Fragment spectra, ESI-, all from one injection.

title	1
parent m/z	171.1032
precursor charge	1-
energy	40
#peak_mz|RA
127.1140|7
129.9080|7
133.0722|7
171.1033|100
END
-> Ion formula C9H15O3-; adduct and structure open. The spectrum may be mixed. It comes off at 0.7 min.

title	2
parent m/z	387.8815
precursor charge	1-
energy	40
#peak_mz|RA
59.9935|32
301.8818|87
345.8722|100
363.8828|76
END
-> Likely inorganic or metal-containing ion. It comes off at 0.7 min.

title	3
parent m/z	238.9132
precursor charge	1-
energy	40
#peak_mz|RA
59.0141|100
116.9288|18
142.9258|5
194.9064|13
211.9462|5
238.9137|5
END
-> Likely inorganic or metal-containing ion. The spectrum may be mixed. It comes off at 0.7 min.

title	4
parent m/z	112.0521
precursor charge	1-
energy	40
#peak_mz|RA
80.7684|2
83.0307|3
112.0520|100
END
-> Ion formula probably C4H6N3O-. A better scan would help confirm this. It comes off at 0.7 min.

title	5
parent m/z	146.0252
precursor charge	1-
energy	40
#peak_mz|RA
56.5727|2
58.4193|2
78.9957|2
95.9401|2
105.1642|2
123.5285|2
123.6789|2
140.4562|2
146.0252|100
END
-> Ion formula probably C8H4NO2-. A better scan would help confirm this. It comes off at 0.7 min.

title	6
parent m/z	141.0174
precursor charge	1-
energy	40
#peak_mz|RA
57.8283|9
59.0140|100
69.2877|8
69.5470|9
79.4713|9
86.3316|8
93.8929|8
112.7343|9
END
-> Probably not a sample metabolite as such: salt cluster ion, C4H6O4Na-. A better scan would help confirm this. It comes off at 0.7 min.

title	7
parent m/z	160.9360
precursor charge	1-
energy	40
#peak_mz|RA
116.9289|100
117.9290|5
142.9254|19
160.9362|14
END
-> Likely inorganic or metal-containing ion. It comes off at 0.7 min.

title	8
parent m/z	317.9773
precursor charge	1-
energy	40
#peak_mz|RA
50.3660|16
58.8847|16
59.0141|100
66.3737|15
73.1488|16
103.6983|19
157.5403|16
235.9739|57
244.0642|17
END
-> Probably not a sample metabolite as such: salt cluster ion, C6H11NO8PNaK-. It comes off at 0.7 min.

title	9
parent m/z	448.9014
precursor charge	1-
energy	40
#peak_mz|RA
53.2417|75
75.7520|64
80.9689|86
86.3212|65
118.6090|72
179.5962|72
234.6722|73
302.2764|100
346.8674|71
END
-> Likely inorganic or metal-containing ion. A better scan would help confirm this. It comes off at 0.8 min.

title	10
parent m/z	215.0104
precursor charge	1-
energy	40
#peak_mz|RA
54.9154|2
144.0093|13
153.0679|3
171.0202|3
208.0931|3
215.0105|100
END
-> C10H3N2O4-; most likely C10H4N2O4 as [M-H]-. No structure assigned. It comes off at 0.8 min.
Structure candidates for C10H4N2O4 [M-H]-, most likely first: 0.38 pyrrolo[3,4-f]isoindole-1,3,5,7-tetrone, O=c1[nH]c(=O)c2cc3c(=O)[nH]c(=O)c3cc12; 0.16 1,7-dihydropyrrolo[3,2-f]indole-2,3,5,6-tetrone, O=c1[nH]c2cc3[nH]c(=O)c(=O)c3cc2c1=O; 0.07 1,5-dihydropyrrolo[2,3-f]indole-2,3,6,7-tetrone, O=c1[nH]c2cc3c(=O)c(=O)[nH]c3cc2c1=O; 0.39 other

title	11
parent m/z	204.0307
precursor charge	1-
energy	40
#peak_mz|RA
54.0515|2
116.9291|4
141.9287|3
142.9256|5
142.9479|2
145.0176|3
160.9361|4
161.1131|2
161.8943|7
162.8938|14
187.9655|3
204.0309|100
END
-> Likely inorganic or metal-containing ion. It comes off at 0.8 min.

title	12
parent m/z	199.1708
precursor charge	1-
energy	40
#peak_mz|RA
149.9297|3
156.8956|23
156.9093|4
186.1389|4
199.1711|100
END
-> Ion formula C12H23O2-; adduct and structure open. It comes off at 0.8 min.

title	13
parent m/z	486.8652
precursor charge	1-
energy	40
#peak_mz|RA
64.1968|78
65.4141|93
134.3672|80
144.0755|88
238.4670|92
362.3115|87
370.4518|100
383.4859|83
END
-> Likely inorganic or metal-containing ion. A better scan would help confirm this. It comes off at 0.8 min.

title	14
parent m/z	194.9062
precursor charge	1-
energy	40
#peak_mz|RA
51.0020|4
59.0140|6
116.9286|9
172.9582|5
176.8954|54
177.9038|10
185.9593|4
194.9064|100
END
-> Likely inorganic or metal-containing ion. It comes off at 0.8 min.

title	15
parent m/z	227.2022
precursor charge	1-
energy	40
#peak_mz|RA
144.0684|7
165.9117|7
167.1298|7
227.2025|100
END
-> Ion formula C14H27O2-; adduct and structure open. It comes off at 0.8 min.

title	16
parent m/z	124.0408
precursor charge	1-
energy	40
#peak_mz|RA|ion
66.0351|70|C4H4N-
79.0527|25|
94.0303|100|C5H4NO-
124.0408|84|C6H6NO2- (precursor)
END
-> C6H6NO2-; most likely C6H7NO2 as [M-H]-. No structure assigned. It comes off at 0.8 min.
Structure candidates for C6H7NO2 [M-H]-, most likely first: 0.24 5-(hydroxymethyl)-1H-pyrrole-2-carbaldehyde, O=Cc1ccc(CO)[nH]1; 0.06 6-(hydroxymethyl)pyridin-3-ol, OCc1ccc(O)cn1; 0.03 2-hydroxy-1-(1H-pyrrol-2-yl)ethanone, O=C(CO)c1ccc[nH]1 (in silico); 0.67 other

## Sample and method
Organism or sample type: Mus musculus
Acquired on: Thermo Q Exactive HF hybrid Orbitrap
Preparation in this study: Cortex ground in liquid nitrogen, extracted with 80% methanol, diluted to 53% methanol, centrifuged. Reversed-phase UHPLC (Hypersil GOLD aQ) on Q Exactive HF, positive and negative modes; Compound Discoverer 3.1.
Sample: genotype: wild type; material: anterior cingulate cortex; strain: C57 (wild-type control for Shank3b); treatment: WT; chromatography: Reversed phase; Thermo Hypersil GOLD aQ (100 x 2.1mm,1.9um)
Title: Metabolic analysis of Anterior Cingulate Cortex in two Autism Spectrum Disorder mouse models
